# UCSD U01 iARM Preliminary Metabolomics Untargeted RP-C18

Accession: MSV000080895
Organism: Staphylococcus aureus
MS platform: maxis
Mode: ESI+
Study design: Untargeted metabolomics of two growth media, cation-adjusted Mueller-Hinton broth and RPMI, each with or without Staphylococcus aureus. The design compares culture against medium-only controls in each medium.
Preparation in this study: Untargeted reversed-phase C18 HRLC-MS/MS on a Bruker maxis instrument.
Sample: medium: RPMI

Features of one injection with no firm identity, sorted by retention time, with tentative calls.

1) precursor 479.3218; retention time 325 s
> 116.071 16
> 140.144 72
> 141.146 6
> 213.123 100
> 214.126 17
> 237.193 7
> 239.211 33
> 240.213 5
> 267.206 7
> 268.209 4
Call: Likely formula C25H42N4O5 ([M+H]+, ion C25H43N4O5+).
Annotated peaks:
116.071 C5H10NO2+
140.144 C9H18N+
213.123 C10H17N2O3+
237.193 C9H25N4O3+
239.211 C14H27N2O+
268.209 C19H26N+

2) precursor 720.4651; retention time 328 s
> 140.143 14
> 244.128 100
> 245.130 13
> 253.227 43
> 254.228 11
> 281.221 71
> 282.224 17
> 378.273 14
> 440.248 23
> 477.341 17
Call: Low-mass fragments fit 140.143 C9H18N+.

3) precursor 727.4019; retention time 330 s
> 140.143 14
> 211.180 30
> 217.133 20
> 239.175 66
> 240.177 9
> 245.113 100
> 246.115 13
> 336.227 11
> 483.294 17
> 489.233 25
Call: Best ion formula, uncertain: C37H55N6O9+.
Annotated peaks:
140.143 C9H18N+
211.180 C12H23N2O+

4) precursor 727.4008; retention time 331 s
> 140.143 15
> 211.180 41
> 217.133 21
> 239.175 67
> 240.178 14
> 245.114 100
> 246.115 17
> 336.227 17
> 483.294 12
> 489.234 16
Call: Best ion formula, uncertain: C37H55N6O9+.
Annotated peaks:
140.143 C9H18N+
211.180 C12H23N2O+
217.133 C13H17N2O+

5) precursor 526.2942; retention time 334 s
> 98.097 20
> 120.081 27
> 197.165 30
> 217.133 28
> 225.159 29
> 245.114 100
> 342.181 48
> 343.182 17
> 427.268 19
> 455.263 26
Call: Low-mass fragments fit 98.097 C6H12N+.

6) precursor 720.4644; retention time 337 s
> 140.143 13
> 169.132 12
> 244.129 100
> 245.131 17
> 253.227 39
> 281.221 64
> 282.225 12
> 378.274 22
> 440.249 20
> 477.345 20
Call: Low-mass fragments fit 140.143 C9H18N+.

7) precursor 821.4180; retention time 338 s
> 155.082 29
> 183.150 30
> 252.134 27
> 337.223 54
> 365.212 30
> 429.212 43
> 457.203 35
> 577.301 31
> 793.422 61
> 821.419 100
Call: Likely formula C41H56N8O10 ([M+H]+, ion C41H57N8O10+). A better scan would help confirm this.
Annotated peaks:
155.082 C7H11N2O2+
183.150 C10H19N2O+
793.422 C40H57N8O9+ loss of CO
821.419 C41H57N8O10+ precursor

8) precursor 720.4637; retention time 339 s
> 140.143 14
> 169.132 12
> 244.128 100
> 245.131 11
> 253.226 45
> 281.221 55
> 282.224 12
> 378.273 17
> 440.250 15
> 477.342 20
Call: Low-mass fragments fit 140.143 C9H18N+.

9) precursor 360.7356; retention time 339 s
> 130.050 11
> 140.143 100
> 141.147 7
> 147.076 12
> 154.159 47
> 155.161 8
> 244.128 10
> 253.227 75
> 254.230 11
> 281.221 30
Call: Low-mass fragments fit 154.159 C10H20N+, 140.143 C9H18N+.

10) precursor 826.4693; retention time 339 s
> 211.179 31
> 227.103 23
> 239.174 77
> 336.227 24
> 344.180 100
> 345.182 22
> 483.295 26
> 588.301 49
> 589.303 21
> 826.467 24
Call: Likely formula C42H63N7O10 ([M+H]+, ion C42H64N7O10+). A better scan would help confirm this.

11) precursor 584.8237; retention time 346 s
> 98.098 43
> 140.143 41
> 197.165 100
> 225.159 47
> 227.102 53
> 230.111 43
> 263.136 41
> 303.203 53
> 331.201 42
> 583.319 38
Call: Low-mass fragments fit 140.143 C9H18N+, 98.098 C6H12N+.

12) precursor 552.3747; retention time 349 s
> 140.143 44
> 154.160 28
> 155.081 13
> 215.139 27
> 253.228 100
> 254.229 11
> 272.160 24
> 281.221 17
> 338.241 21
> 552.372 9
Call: Low-mass fragments fit 154.160 C10H20N+, 140.143 C9H18N+.

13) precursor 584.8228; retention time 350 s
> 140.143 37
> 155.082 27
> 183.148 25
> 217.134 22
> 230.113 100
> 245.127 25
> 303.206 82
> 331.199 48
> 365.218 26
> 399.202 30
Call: Low-mass fragments fit 140.143 C9H18N+.

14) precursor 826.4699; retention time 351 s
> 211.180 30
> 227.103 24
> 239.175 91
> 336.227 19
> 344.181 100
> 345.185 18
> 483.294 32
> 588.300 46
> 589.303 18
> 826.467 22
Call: Likely formula C42H63N7O10 ([M+H]+, ion C42H64N7O10+). Class: Carboxylic acids and derivatives.
Annotated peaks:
211.180 C12H23N2O+
826.467 C42H64N7O10+ precursor

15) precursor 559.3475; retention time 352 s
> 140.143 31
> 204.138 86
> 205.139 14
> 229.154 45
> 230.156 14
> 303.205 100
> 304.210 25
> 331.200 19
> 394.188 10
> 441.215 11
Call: Best ion formula, uncertain: C30H47N4O6+.
Annotated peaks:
140.143 C9H18N+
229.154 C11H21N2O3+
